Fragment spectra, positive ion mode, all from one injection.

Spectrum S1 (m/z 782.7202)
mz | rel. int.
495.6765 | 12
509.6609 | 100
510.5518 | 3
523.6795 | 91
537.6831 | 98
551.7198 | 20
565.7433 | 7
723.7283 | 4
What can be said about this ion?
The ion is C48H96NO6+. A better scan would help confirm this. Eluted at 70.2 min.

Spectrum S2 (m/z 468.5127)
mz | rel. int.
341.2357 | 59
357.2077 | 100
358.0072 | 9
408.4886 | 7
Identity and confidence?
Ion formula probably C31H66NO+. Eluted at 70.2 min.

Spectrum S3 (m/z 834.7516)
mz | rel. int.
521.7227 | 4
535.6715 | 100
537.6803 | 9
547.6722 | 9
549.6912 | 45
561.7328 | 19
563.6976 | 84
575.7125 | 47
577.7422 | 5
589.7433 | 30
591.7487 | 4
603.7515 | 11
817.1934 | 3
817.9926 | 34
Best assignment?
The ion is C52H100NO6+. A better scan would help confirm this. Eluted at 70.3 min.

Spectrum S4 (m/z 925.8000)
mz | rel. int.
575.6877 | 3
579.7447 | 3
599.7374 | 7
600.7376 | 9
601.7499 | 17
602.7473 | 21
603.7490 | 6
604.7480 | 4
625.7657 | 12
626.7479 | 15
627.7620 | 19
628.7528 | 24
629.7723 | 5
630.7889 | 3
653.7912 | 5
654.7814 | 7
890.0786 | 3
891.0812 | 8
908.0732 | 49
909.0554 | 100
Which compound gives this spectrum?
Ion formula probably C59H106NO6+. What was isolated is the M+1 isotope of that ion. Eluted at 70.4 min.

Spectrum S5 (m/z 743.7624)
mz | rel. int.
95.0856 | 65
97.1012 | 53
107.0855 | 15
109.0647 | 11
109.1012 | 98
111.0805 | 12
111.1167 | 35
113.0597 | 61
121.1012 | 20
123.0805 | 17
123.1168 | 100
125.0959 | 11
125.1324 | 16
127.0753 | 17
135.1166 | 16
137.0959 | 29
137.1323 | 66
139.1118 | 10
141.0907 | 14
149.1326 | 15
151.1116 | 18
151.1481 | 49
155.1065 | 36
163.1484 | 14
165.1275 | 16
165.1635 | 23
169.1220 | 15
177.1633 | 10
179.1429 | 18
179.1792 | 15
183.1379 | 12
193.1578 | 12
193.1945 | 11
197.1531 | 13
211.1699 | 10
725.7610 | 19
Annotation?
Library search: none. Ranked ion formulas (unconfirmed): C51H99O2+ 0.76. If right, neutral C51H98O2, [M+H]+. Under C51H99O2+: assigned ions: 211.1699 C13H23O2+, 197.1531 C12H21O2+, 193.1945 C14H25+, 193.1578 C13H21O+, 183.1379 C11H19O2+, 179.1792 C13H23+, 179.1429 C12H19O+, 177.1633 C13H21+, 169.1220 C10H17O2+, 165.1635 C12H21+, 165.1275 C11H17O+, 163.1484 C12H19+, 155.1065 C9H15O2+, 151.1481 C11H19+, 151.1116 C10H15O+, 149.1326 C11H17+, 141.0907 C8H13O2+, 139.1118 C9H15O+, 137.1323 C10H17+, 137.0959 C9H13O+, 135.1166 C10H15+, 127.0753 C7H11O2+, 125.1324 C9H17+, 125.0959 C8H13O+, 123.1168 C9H15+, 123.0805 C8H11O+, 121.1012 C9H13+, 113.0597 C6H9O2+, 111.1167 C8H15+, 111.0805 C7H11O+, 109.1012 C8H13+, 109.0647 C7H9O+, 107.0855 C8H11+, 97.1012 C7H13+, 95.0856 C7H11+. Eluted at 70.4 min.

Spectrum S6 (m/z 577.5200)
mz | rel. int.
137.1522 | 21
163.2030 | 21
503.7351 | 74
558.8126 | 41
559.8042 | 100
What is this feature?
The ion is C37H69O4+. A better scan would help confirm this. Eluted at 70.5 min.

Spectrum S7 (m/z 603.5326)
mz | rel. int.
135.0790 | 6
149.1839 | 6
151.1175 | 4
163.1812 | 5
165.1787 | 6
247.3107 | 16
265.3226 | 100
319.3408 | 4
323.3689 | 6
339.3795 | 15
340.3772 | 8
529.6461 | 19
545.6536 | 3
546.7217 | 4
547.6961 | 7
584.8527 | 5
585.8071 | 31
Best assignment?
The ion is C39H71O4+. A better scan would help confirm this. Eluted at 70.5 min.

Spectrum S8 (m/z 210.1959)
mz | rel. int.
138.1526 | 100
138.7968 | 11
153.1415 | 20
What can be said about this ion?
The ion is C12H24N3+. A better scan would help confirm this. Some main peaks are unassigned, so the spectrum may be mixed. Eluted at 70.5 min.

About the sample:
Source: Homo sapiens
Mass spectrometer: LTQ Orbitrap Velos
Preparation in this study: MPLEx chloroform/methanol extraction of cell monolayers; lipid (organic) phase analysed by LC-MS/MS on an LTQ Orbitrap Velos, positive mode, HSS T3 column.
Run details: method: lipidomics LC-MS/MS positive mode, HSS T3 column, LTQ Orbitrap Velos; material: primary human airway epithelial cells; treatment: mock infection; time: 48 h
Title: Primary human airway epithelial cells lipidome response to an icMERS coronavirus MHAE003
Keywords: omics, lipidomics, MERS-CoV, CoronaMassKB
